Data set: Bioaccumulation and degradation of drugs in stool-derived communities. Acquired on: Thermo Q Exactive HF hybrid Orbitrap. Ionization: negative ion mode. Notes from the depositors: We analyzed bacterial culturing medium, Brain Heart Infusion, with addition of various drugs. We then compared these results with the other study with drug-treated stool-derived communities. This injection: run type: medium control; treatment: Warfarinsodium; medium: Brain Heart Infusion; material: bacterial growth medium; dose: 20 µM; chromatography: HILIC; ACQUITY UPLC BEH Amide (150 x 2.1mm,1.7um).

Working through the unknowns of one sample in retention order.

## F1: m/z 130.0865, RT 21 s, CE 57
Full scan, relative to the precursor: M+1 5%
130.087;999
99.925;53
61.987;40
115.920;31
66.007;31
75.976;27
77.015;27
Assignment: Best ion formula, uncertain: C6H12NO2-.

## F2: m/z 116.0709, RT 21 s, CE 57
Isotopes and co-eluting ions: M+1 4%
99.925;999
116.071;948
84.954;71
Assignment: Ion formula C5H10NO2-; adduct and structure open. A better scan would help confirm this.

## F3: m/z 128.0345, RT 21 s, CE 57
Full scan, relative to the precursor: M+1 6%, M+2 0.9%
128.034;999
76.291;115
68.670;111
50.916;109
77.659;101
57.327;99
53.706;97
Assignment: Ion formula C5H6NO3-; adduct and structure open. A better scan would help confirm this.

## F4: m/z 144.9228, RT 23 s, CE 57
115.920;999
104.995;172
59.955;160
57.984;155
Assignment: Reads as inorganic or metal-containing ion. Confidence 0.65. The spectrum may be mixed.

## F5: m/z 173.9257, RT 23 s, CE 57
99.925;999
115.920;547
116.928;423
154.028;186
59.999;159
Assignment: Reads as metal adduct ion. Confidence 0.86.

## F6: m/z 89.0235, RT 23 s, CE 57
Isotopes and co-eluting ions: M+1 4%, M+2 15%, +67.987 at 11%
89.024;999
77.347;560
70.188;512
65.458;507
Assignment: Ion formula C3H5O3-; adduct and structure open. A better scan would help confirm this. Much of the strong signal is not assigned to this ion.

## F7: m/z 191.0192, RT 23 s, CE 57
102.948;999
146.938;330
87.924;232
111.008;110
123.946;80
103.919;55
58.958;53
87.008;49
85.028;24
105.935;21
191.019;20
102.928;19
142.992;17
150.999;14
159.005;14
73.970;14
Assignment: Ion formula C6H7O7-; adduct and structure open. Much of the strong signal is not assigned to this ion. The spectrum may be mixed.

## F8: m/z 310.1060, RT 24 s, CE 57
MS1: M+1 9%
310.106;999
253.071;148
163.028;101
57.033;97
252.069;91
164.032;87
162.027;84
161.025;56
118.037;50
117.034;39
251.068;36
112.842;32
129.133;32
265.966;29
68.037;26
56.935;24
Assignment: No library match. Formula candidates: C13H16N3O6- 0.13.

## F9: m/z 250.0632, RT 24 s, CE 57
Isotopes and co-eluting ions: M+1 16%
250.064;999 [precursor]
206.074;15 [C12H13ClN-]
93.033;8 [C6H5O-]
Assignment: Likely 3-phenyl-2-pyrrolylpropanoic acid, O=C(O)C(Cc1ccccc1)n1cccc1 (C13H13NO2, [M+Cl]-). This ion alone may not settle the call. Confidence 0.71.

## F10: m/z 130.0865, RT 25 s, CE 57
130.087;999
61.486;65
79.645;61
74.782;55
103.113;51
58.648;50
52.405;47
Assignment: Best ion formula, uncertain: C6H12NO2-. A better scan would help confirm this.

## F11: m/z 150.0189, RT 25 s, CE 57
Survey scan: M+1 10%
123.008;999
150.019;930 [precursor]
108.045;232
95.013;132 [C5H3O2-]
109.016;83
122.032;78
107.037;57
123.031;55
94.029;48 [C5H4NO-]
108.053;32
80.048;29
105.019;27
Assignment: Best ion formula, uncertain: C7H4NO3-. Confidence 0.52.
Possible structures for C7H5NO3 [M-H]- (probability): N-(3,6-dioxocyclohexa-1,4-dien-1-yl)formamide, O=CNC1=CC(=O)C=CC1=O, p=0.07 | 1,3-benzoxazole-4,7-diol, Oc1ccc(O)c2ocnc12, p=0.06 | O=CNC1=CC(=O)C(=O)C=C1 (in silico), p=0.05 | 1,3-benzoxazole-6,7-diol, Oc1ccc2ncoc2c1O, p=0.03 | other, p=0.79

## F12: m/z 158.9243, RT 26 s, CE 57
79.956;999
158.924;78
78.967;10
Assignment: Likely (sulfodisulfanyl)methane, CSSS(=O)(=O)O (CH4O3S3, [M-H]-). Confidence 0.74.
Possible structures for CH4O3S3 [M-H]- (probability): (sulfodisulfanyl)methane, CSSS(=O)(=O)O, p=0.74 | other, p=0.26

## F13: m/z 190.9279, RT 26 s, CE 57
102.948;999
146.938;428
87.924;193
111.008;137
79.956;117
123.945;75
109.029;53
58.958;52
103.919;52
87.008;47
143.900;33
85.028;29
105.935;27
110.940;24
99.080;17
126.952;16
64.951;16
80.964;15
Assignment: Reads as inorganic or metal-containing ion. Confidence 0.80.

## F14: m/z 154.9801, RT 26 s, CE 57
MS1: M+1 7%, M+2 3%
154.980;999 [precursor]
126.985;539 [C5H3O2S-]
70.995;431 [C3H3S-]
98.990;153 [C4H3OS-]
95.013;104 [C5H3O2-]
56.979;95 [C2HS-]
110.990;37 [C5H3OS-]
67.018;31 [C4H3O-]
88.887;29
80.964;24
Assignment: Ion C6H3O3S-, likely [M-H]- of C6H4O3S; structure open. Confidence 0.76.
Possible structures for C6H4O3S [M-H]- (probability): 2-hydroxy-6-sulfanylcyclohexa-2,5-diene-1,4-dione, O=C1C=C(O)C(=O)C(S)=C1, p=0.19 | 2-hydroxy-3-sulfanylcyclohexa-2,5-diene-1,4-dione, O=C1C=CC(=O)C(S)=C1O, p=0.19 | thieno[3,2-b]furan-2,5-diol, Oc1cc2sc(O)cc2o1, p=0.04 | other, p=0.58

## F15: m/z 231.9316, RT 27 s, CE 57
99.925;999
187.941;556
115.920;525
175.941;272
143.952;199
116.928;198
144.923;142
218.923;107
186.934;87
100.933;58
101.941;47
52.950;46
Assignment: Reads as inorganic or metal-containing ion. Confidence 0.80.
